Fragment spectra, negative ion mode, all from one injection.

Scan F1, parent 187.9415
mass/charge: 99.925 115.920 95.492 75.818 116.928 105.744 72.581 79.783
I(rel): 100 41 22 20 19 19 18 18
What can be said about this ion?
Likely inorganic or metal-containing ion. (p = 0.80). Observed at 201 s. CE 57.

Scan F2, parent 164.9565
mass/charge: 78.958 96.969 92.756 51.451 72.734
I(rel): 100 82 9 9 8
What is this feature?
Tentative composition C2H3ClNaO5-. This ion alone may not settle the call. (p = 0.70). Observed at 210 s. CE 57.

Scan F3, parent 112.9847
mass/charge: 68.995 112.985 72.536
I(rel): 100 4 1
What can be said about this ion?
Losses from the precursor: CO2 to 68.995. Tentatively Trifluoroacetic acid, O=C(O)C(F)(F)F (C2HF3O2, [M-H]-). A better scan would help confirm this. (p = 0.55). Observed at 212 s. CE 57.
Ranked candidates for C2HF3O2 [M-H]-: Trifluoroacetic acid, O=C(O)C(F)(F)F, p=55% | not listed, p=45%

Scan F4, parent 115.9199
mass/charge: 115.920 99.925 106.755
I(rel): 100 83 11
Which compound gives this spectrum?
Likely inorganic or metal-containing ion. A better scan would help confirm this. (p = 0.78) The spectrum may be mixed. Observed at 207 s. CE 57.

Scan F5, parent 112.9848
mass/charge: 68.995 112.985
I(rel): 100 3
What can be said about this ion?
Losses from the precursor: CO2 to 68.995. Tentatively Trifluoroacetic acid, O=C(O)C(F)(F)F (C2HF3O2, [M-H]-). A better scan would help confirm this. (p = 0.55). Observed at 208 s. CE 57.
Ranked candidates for C2HF3O2 [M-H]-: Trifluoroacetic acid, O=C(O)C(F)(F)F, p=55% | not listed, p=45%

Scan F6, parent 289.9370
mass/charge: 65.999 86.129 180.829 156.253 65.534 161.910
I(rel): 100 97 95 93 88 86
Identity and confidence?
Likely inorganic or metal-containing ion. A better scan would help confirm this. (p = 0.78). Observed at 203 s. CE 57.

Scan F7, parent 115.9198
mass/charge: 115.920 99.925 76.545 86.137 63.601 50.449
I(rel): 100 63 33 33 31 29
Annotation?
Likely inorganic or metal-containing ion. A better scan would help confirm this. (p = 0.78) The spectrum may be mixed. Observed at 202 s. CE 57.

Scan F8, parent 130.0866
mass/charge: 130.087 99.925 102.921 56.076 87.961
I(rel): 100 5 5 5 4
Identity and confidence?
Tentative composition C6H12NO2-. Observed at 202 s. CE 57.

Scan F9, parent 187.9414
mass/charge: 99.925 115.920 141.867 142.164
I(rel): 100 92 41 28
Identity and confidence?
Likely inorganic or metal-containing ion. (p = 0.80). Observed at 206 s. CE 57.

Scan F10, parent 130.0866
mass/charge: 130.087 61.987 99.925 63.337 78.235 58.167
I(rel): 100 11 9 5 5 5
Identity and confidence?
Tentative composition C6H12NO2-. A better scan would help confirm this. Observed at 206 s. CE 57.

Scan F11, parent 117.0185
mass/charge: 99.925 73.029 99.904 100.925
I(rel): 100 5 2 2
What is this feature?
The ion is C4H5O4-. The spectrum may be mixed. Observed at 214 s. CE 57.

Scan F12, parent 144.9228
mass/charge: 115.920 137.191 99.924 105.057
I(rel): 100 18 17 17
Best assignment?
Likely iron adduct ion: FeC2HO4-. A better scan would help confirm this. (p = 0.91). Observed at 213 s. CE 57.

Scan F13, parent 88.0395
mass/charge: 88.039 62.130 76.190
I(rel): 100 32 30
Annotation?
Tentative composition C3H6NO2-. Possibly formed in the source. Observed at 210 s. CE 57.

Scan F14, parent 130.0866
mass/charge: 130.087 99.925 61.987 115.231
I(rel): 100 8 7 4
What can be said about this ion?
The ion is C6H12NO2-. A better scan would help confirm this. Observed at 210 s. CE 57.

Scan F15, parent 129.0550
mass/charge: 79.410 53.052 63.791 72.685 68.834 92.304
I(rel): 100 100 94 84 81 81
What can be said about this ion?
Tentative composition C6H9O3-. A better scan would help confirm this. Some main peaks are unassigned, so the spectrum may be mixed. Observed at 206 s. CE 57.

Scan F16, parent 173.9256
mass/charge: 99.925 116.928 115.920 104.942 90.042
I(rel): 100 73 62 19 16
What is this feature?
Likely metal adduct ion. (p = 0.86). Observed at 211 s. CE 57.

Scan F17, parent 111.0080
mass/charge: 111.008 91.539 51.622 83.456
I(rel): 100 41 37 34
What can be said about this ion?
The ion is C5H3O3-. A better scan would help confirm this. Some main peaks are unassigned, so the spectrum may be mixed. Observed at 207 s. CE 57.

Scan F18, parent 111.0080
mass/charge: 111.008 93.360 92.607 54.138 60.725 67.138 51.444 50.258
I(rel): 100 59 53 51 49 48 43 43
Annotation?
Tentative composition C5H3O3-. A better scan would help confirm this. Some main peaks are unassigned, so the spectrum may be mixed. Observed at 211 s. CE 57.

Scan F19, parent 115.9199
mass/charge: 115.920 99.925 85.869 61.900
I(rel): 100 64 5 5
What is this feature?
Likely inorganic or metal-containing ion. A better scan would help confirm this. (p = 0.78) The spectrum may be mixed. Observed at 211 s. CE 57.

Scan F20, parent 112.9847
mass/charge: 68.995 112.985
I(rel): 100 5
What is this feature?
Losses from the precursor: CO2 to 68.995. Likely Trifluoroacetic acid, O=C(O)C(F)(F)F (C2HF3O2, [M-H]-). Class: Carboxylic acids and derivatives. A better scan would help confirm this. (p = 0.77). Observed at 203 s. CE 57.
Ranked candidates for C2HF3O2 [M-H]-: Trifluoroacetic acid, O=C(O)C(F)(F)F, p=77% | not listed, p=23%

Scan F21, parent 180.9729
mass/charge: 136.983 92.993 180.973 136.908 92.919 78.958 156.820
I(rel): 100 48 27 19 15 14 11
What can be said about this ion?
Likely inorganic or metal-containing ion. (p = 0.80). Observed at 201 s. CE 57.

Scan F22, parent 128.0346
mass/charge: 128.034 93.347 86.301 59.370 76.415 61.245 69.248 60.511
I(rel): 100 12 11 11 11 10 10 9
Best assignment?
The ion is C5H6NO3-. A better scan would help confirm this. Observed at 200 s. CE 57.

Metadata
Mass spectrometer: Thermo Q Exactive HF hybrid Orbitrap
Preparation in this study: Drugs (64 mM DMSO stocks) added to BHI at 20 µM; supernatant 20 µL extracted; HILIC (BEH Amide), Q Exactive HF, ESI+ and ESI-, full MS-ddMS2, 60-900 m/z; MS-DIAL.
Medium: Brain Heart Infusion
Run type: medium control
Dose: 20 µM
Material: bacterial growth medium
Run details: sample source: bacterial growth media
Data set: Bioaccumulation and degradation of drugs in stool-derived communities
